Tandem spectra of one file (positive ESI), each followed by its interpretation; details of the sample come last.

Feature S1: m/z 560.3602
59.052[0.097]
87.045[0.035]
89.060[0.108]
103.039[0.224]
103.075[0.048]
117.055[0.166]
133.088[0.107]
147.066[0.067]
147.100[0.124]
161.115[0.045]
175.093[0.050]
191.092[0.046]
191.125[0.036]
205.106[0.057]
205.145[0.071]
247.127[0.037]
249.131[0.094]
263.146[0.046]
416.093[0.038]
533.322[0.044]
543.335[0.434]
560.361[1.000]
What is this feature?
By mass alone: 117.055 C5H9O3+, 103.039 C4H7O3+, 89.060 C4H9O2+, 87.045 C4H7O2+. Possible markers: 89.060 (polyethylene glycol unit). Formula: undetermined. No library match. tR 3.9 min.

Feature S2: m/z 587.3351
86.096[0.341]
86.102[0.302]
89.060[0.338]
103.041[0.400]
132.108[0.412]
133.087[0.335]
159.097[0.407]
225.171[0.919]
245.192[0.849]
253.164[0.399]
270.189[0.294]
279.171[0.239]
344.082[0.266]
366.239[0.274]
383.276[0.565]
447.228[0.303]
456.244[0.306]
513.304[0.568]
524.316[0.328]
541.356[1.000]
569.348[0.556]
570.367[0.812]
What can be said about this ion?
By mass alone: 89.060 C4H9O2+, 86.096 C5H12N+. Possible markers: 89.060 (polyethylene glycol unit), 86.096 (leucine or isoleucine immonium). Formula: undetermined. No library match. tR 3.9 min.

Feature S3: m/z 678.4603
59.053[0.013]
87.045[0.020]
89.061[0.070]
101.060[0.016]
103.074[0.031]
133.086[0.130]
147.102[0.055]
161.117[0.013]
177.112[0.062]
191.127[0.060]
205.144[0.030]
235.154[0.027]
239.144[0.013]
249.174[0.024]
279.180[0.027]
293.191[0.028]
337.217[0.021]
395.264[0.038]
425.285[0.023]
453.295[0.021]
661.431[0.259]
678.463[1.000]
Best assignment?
By mass alone: 89.061 C4H9O2+, 87.045 C4H7O2+. Possible markers: 89.061 (polyethylene glycol unit). Formula: undetermined. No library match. tR 3.9 min.

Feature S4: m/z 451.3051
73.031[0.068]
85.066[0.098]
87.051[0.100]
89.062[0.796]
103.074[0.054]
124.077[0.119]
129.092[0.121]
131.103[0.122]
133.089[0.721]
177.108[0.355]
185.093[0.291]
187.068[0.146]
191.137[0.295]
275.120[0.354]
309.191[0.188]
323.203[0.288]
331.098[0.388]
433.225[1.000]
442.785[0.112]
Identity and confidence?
By mass alone: 124.077 C7H10NO+, 85.066 C5H9O+. Formula: undetermined. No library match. tR 3.8 min.

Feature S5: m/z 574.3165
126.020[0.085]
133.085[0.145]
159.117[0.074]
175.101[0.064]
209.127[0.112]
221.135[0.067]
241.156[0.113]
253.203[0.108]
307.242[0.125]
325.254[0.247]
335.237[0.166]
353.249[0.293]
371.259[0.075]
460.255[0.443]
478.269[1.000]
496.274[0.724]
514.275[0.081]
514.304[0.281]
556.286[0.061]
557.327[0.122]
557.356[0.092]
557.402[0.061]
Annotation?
Best ion formula, uncertain: C28H48NO11+. This spectrum alone may not be enough to confirm it. tR 3.9 min.
Annotated peaks: m/z 159.117 C12H15+ | m/z 221.135 C17H17+ | m/z 307.242 C23H31+ | m/z 460.255 C22H38NO9+ | m/z 478.269 C22H40NO10+ loss of C6H8O | m/z 496.274 C22H42NO11+ loss of C6H6 | m/z 514.304 C26H44NO9+ loss of C2H4O2

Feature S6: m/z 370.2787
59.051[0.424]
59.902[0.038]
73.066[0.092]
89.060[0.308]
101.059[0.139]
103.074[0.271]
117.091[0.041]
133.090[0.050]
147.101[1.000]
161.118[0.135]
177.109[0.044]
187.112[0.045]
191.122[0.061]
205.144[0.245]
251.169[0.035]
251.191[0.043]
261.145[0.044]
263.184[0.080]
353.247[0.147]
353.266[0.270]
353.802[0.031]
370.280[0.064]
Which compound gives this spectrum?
C17H40NO7+; most likely C17H36O7 as [M+NH4]+. No structure assigned. Class: Organooxygen compounds. A better scan would help confirm this. tR 3.8 min.
Annotated peaks: m/z 73.066 C4H9O+ | m/z 89.060 C4H9O2+ | m/z 101.059 C5H9O2+ | m/z 117.091 C6H13O2+ | m/z 147.101 C7H15O3+ | m/z 161.118 C8H17O3+ | m/z 187.112 C13H15O+ | m/z 370.280 C17H40NO7+ precursor

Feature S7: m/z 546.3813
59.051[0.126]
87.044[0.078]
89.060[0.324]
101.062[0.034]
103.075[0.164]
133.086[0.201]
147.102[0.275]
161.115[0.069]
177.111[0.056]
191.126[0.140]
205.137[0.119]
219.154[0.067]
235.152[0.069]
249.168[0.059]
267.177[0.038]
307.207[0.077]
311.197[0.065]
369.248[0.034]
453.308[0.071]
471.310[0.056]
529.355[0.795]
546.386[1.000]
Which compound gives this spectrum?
By mass alone: 89.060 C4H9O2+, 87.044 C4H7O2+. Possible markers: 89.060 (polyethylene glycol unit). Formula: undetermined. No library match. tR 3.7 min.

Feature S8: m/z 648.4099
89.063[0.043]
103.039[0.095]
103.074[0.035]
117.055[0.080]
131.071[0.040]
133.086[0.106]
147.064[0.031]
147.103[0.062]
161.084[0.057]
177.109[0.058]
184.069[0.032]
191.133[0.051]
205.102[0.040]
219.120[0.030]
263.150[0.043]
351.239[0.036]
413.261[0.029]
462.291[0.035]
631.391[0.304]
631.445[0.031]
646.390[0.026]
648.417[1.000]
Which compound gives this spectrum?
Losses from the precursor: NH3 to 631.391. By mass alone: 117.055 C5H9O3+, 103.039 C4H7O3+. Formula: undetermined. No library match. tR 3.9 min.

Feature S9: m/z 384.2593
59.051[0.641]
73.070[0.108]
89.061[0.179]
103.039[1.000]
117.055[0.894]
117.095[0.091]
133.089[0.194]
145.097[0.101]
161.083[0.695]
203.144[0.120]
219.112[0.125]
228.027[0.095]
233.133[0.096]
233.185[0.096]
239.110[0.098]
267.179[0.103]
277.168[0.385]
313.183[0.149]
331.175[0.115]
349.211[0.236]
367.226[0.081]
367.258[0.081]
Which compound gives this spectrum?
By mass alone: 145.097 C6H13N2O2+, 117.055 C5H9O3+, 103.039 C4H7O3+, 89.061 C4H9O2+. Possible markers: 89.061 (polyethylene glycol unit). Ranked ion formulas (unconfirmed): C18H34N5O4+ (64% of fragment height). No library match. tR 3.9 min.

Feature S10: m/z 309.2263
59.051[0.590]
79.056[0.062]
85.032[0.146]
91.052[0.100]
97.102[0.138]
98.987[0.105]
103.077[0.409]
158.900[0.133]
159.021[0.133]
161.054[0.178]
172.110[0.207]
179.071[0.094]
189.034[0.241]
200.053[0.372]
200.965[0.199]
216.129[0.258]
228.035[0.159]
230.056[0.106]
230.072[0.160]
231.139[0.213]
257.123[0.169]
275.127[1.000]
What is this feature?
By mass alone: 103.077 C5H11O2+, 97.102 C7H13+. Formula: undetermined. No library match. tR 3.8 min.

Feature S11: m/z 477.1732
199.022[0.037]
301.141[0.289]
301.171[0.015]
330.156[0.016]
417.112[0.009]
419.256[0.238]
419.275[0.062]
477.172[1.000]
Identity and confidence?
[M+Na]+ of C22H30O10; probably alpha-CEHC glucuronide, Cc1c(C)c2c(c(C)c1OC1OC(C(=O)O)C(O)C(O)C1O)CCC(C)(CCC(=O)O)O2 or a near isomer. Class: Organooxygen compounds. This ion alone may not settle the call. tR 3.9 min.
Annotated peaks: m/z 199.022 C6H8NaO6+ | m/z 301.141 C16H22NaO4+ | m/z 477.172 C22H30NaO10+ precursor

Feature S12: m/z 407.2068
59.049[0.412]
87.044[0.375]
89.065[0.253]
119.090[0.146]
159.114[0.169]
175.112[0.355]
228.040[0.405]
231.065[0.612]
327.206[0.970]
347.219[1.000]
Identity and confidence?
By mass alone: 87.044 C4H7O2+, 59.049 C3H7O+. Formula: undetermined. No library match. tR 3.9 min.

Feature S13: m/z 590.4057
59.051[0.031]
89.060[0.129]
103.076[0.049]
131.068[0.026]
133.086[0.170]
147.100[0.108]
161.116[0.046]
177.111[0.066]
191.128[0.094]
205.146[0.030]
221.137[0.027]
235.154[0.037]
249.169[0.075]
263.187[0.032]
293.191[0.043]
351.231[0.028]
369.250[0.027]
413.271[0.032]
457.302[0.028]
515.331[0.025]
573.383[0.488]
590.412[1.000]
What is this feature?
Best ion formula, uncertain: C34H56NO7+. This spectrum alone may not be enough to confirm it. tR 3.7 min.
Annotated peaks: m/z 103.076 C5H11O2+ | m/z 191.128 C9H19O4+ | m/z 205.146 C10H21O4+ | m/z 235.154 C11H23O5+ | m/z 249.169 C12H25O5+ | m/z 263.187 C13H27O5+ | m/z 293.191 C21H25O+ | m/z 413.271 C26H37O4+ | m/z 573.383 C34H53O7+ loss of NH3 | m/z 590.412 C34H56NO7+ precursor

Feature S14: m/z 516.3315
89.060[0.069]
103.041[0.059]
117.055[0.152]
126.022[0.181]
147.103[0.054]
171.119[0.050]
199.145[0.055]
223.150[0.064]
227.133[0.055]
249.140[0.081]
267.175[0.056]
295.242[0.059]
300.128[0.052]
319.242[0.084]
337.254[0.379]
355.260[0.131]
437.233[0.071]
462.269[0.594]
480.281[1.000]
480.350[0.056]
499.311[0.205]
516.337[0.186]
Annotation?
Losses from the precursor: NH3 to 499.311. By mass alone: 117.055 C5H9O3+, 89.060 C4H9O2+. Formula: undetermined. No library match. tR 3.7 min.

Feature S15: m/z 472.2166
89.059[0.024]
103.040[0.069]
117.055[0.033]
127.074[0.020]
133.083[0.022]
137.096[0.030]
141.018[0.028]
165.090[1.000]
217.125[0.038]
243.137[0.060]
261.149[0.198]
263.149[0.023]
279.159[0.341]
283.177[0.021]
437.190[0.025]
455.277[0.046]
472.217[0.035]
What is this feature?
Composition C22H34NO10+; not identified further. tR 3.9 min.

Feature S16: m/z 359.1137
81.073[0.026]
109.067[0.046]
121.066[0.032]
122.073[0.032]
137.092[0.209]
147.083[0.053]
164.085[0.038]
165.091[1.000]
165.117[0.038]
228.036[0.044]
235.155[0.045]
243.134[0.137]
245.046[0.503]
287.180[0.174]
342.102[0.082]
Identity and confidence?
Tentatively Cc1c(C)c2c(c(C)c1OS(=O)(=O)O)CCC(C)(CCC(=O)O)O2 (C16H22O7S, [M+H]+). tR 3.9 min.
Chance of each structure for C16H22O7S [M+H]+: Cc1c(C)c2c(c(C)c1OS(=O)(=O)O)CCC(C)(CCC(=O)O)O2, p=58% | Cc1c(C)c(OS(=O)(=O)O)c(C)c(CCC2(C)CCC(=O)O2)c1O, p=8% | other, p=34%
Annotated peaks: m/z 109.067 C7H9O+ | m/z 147.083 C7H15OS+ | m/z 165.091 C10H13O2+ | m/z 245.046 C13H9O5+

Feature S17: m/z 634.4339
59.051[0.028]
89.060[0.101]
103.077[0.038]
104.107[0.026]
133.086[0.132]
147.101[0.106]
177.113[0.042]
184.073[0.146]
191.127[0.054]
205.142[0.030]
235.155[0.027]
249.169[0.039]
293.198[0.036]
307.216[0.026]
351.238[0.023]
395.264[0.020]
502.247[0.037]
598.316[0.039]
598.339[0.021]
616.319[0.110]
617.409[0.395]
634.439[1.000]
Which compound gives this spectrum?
Losses from the precursor: NH3 to 617.409. By mass alone: 104.107 C5H14NO+, 103.077 C5H11O2+, 89.060 C4H9O2+. Possible markers: 89.060 (polyethylene glycol unit). Formula: undetermined. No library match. tR 3.8 min.

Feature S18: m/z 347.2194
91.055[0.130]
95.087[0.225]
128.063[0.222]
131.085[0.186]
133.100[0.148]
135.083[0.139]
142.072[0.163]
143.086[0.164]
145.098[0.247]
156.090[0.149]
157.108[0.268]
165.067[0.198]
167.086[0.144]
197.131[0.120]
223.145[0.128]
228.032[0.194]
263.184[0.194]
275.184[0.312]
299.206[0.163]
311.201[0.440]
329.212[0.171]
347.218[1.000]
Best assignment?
Losses from the precursor: H2O to 329.212, 2 H2O to 311.201. By mass alone: 143.086 C11H11+, 95.087 C7H11+, 91.055 C7H7+. Possible markers: 91.055 (benzyl or tropylium). Formula: undetermined. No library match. tR 3.9 min.

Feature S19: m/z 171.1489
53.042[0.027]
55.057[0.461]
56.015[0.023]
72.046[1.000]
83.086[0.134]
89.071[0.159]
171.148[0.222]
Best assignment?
Tentatively 3-Cyclohexyl-1,1-dimethylurea, CN(C)C(=O)NC1CCCCC1 (C9H18N2O, [M+H]+). tR 3.7 min.
Chance of each structure for C9H18N2O [M+H]+: 3-Cyclohexyl-1,1-dimethylurea, CN(C)C(=O)NC1CCCCC1, p=63% | other, p=37%
Annotated peaks: m/z 72.046 C3H6NO+ loss of C6H13N | m/z 83.086 C6H11+ loss of C3H8N2O | m/z 89.071 C3H9N2O+ loss of C6H10

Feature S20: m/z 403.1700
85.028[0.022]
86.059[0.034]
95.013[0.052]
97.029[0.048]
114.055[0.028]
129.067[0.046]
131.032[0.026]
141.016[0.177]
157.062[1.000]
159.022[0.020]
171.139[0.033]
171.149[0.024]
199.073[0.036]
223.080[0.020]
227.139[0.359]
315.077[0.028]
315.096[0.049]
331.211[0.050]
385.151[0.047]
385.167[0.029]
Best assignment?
Losses from the precursor: C6H8O6 to 227.139. By mass alone: 95.013 C5H3O2+. Formula: undetermined. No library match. tR 3.8 min.

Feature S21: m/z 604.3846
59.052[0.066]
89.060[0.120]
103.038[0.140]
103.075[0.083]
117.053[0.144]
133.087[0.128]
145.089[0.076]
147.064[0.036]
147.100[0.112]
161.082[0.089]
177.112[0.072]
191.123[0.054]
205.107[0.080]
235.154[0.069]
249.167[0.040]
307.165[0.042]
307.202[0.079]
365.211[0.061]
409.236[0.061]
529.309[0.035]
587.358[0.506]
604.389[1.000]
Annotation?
By mass alone: 103.038 C4H7O3+, 89.060 C4H9O2+. Possible markers: 89.060 (polyethylene glycol unit). Formula: undetermined. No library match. tR 3.8 min.

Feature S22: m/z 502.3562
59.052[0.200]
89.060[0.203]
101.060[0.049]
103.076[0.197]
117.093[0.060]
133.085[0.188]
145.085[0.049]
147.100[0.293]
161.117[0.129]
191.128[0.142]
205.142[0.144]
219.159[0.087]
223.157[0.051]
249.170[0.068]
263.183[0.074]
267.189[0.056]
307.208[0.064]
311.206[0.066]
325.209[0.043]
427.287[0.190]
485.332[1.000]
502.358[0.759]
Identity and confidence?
C23H52NO10+; most likely C23H48O10 as [M+NH4]+. No structure assigned. Class: Organooxygen compounds. tR 3.7 min.
Chance of each structure for C23H48O10 [M+NH4]+: CCCCOCCOCCOCCOCCOCCOCCOCCOCCOCCOC, p=20% | other, p=80%
Annotated peaks: m/z 89.060 C4H9O2+ | m/z 101.060 C5H9O2+ | m/z 103.076 C5H11O2+ | m/z 161.117 C8H17O3+ | m/z 191.128 C9H19O4+ | m/z 219.159 C11H23O4+ | m/z 249.170 C12H25O5+ | m/z 263.183 C20H23+ | m/z 311.206 C14H31O7+ | m/z 485.332 C23H49O10+ loss of NH3 | m/z 502.358 C23H52NO10+ precursor

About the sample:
Sample origin: Homo sapiens
Acquired on: Q-Tof Premier
Study design: Serum metabolomics of human samples analysed by LC-MS on a Q-Tof Premier.
Method: Q-Tof Premier
Material: serum
Project: serum metabolomics
